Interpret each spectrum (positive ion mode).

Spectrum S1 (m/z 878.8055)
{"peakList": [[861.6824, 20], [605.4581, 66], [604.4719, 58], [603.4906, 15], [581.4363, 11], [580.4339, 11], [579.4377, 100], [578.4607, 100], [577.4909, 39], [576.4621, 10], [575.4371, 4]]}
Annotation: Tentative composition C55H106NO6+. What was isolated is the M+2 isotope of that ion. RT 28.2 min.

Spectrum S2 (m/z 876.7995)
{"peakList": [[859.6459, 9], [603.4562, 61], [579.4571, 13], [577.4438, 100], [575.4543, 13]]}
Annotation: The ion is C55H106NO6+. A better scan would help confirm this. Much of the strong signal is not assigned to this ion. RT 28.2 min.

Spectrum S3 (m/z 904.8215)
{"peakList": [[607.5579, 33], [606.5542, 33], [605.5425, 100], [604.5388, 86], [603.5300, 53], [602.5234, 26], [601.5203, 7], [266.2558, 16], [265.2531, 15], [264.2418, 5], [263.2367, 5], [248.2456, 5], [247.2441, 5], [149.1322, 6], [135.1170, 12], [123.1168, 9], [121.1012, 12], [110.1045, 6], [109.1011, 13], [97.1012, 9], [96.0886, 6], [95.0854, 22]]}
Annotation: The ion is C57H108NO6+. What was isolated is the M+2 isotope of that ion. RT 28.2 min.

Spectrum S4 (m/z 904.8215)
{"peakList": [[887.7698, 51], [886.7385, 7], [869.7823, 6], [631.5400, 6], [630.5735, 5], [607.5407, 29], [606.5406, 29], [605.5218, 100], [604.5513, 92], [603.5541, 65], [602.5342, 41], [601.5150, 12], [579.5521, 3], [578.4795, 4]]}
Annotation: Tentative composition C57H108NO6+. What was isolated is the M+2 isotope of that ion. RT 28.2 min.

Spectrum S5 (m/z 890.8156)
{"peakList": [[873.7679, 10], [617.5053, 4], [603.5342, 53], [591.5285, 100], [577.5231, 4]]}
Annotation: The ion is C56H108NO6+. A better scan would help confirm this. Much of the strong signal is not assigned to this ion. RT 28.2 min.

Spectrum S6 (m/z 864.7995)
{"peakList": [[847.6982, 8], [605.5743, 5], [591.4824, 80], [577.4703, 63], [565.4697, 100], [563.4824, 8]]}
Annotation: The ion is C54H106NO6+. A better scan would help confirm this. Much of the strong signal is not assigned to this ion. RT 28.3 min.

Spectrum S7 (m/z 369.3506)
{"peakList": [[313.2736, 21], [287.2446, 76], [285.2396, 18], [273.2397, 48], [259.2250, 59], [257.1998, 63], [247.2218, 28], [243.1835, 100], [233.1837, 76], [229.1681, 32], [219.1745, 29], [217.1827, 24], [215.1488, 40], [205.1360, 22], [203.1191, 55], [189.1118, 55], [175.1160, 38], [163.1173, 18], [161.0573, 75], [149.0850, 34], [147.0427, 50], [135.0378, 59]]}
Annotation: Tentative composition C27H45+. A better scan would help confirm this. Much of the strong signal is not assigned to this ion. RT 28.3 min.

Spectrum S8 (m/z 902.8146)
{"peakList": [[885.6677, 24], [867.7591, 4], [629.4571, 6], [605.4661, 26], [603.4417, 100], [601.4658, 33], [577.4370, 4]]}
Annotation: The ion is C57H108NO6+. A better scan would help confirm this. Much of the strong signal is not assigned to this ion. RT 28.3 min.

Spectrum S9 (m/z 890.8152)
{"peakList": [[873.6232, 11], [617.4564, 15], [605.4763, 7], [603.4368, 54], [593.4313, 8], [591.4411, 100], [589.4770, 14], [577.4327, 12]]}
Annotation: Tentative composition C56H108NO6+. Much of the strong signal is not assigned to this ion. RT 28.4 min.

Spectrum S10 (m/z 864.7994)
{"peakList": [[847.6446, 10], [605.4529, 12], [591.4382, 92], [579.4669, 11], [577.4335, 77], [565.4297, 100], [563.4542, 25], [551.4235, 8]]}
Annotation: The ion is C54H106NO6+. A better scan would help confirm this. Much of the strong signal is not assigned to this ion. RT 28.4 min.

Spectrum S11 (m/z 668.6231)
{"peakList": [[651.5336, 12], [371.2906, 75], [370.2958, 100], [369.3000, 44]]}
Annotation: Tentative composition C45H80NO2+. What was isolated is the M+2 isotope of that ion. RT 28.5 min.

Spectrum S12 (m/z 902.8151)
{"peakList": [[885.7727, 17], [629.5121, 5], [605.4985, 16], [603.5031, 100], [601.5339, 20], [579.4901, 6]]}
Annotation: The ion is C57H108NO6+. A better scan would help confirm this. RT 28.5 min.

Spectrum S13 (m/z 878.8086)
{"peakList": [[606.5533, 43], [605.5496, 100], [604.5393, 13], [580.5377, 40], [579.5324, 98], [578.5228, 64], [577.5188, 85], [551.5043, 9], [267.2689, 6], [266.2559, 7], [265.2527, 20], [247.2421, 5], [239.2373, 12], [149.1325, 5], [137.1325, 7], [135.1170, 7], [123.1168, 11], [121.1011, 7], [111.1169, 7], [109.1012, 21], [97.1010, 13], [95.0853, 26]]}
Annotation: Tentative composition C55H106NO6+. RT 28.5 min.

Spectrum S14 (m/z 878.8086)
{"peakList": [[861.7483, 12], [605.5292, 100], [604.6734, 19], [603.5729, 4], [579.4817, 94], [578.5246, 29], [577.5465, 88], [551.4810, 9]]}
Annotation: Tentative composition C55H106NO6+. What was isolated is the M+2 isotope of that ion. RT 28.5 min.

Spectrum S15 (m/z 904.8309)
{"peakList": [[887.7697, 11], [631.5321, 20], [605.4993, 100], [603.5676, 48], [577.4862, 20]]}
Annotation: Tentative composition C57H110NO6+. Estimated probability 0.86. RT 28.5 min.
Peak formulas, by exact mass: 605.4993: C37H67NO5+•

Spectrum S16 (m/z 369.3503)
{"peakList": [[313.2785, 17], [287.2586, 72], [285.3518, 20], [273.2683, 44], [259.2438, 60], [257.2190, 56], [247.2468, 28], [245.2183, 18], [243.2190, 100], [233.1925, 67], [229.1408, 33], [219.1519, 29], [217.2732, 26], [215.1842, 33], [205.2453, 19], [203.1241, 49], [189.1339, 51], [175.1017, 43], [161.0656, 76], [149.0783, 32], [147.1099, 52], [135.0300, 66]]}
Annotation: The ion is C27H45+. A better scan would help confirm this. Much of the strong signal is not assigned to this ion. RT 28.6 min.

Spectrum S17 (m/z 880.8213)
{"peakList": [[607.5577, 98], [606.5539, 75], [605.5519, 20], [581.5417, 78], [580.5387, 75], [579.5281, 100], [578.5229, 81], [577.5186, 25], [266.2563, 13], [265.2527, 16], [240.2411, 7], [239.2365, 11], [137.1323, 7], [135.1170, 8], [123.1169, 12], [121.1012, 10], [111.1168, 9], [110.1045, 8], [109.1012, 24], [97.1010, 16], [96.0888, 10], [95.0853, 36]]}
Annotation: The ion is C55H108NO6+. What was isolated is the M+2 isotope of that ion. RT 28.6 min.

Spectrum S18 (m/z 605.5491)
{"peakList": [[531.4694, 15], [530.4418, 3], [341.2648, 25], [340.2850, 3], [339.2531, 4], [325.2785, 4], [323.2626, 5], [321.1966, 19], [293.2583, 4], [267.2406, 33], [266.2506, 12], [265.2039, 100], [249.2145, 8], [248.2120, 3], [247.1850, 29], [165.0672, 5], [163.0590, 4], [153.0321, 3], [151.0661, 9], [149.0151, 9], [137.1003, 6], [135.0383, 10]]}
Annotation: The ion is C39H73O4+. A better scan would help confirm this. Much of the strong signal is not assigned to this ion. RT 28.6 min.

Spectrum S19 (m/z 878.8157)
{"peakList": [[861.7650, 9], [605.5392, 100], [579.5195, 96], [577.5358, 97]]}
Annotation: The ion is C55H108NO6+. A better scan would help confirm this. RT 28.6 min.

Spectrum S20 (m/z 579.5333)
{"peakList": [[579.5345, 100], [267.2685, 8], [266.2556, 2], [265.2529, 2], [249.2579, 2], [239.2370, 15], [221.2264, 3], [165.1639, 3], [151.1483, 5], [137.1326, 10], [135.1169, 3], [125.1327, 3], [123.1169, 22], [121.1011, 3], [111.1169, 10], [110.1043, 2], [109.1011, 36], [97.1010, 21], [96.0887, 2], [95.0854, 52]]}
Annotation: Tentative composition C37H71O4+. RT 28.6 min.
Peak formulas, by exact mass: 95.0854: C7H11+ | 97.1010: C7H13+ | 109.1011: C8H13+ | 111.1169: C8H15+ | 121.1011: C9H13+ | 123.1169: C9H15+ | 125.1327: C9H17+ | 135.1169: C10H15+ | 137.1326: C10H17+ | 151.1483: C11H19+ | 165.1639: C12H21+ | 221.2264: C16H29+ | 239.2370: C16H31O+ | 249.2579: C18H33+ | 267.2685: C18H35O+ | 579.5345: C37H71O4+ (precursor)

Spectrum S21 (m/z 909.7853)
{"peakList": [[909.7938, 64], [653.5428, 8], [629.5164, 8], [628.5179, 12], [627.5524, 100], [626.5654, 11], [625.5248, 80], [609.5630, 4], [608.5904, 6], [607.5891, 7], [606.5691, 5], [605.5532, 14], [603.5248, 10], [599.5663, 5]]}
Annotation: The ion is C57H106NaO6+. A better scan would help confirm this. RT 28.7 min.

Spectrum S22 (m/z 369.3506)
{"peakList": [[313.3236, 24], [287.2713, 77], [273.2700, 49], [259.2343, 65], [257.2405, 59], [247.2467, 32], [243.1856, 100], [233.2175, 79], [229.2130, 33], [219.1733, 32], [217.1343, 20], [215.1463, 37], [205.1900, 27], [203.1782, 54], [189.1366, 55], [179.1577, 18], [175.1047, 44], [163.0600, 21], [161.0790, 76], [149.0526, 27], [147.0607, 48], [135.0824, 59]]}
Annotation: Tentative composition C27H45+. A better scan would help confirm this. Much of the strong signal is not assigned to this ion. RT 28.7 min.

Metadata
Instrument: LTQ Velos ETD
Run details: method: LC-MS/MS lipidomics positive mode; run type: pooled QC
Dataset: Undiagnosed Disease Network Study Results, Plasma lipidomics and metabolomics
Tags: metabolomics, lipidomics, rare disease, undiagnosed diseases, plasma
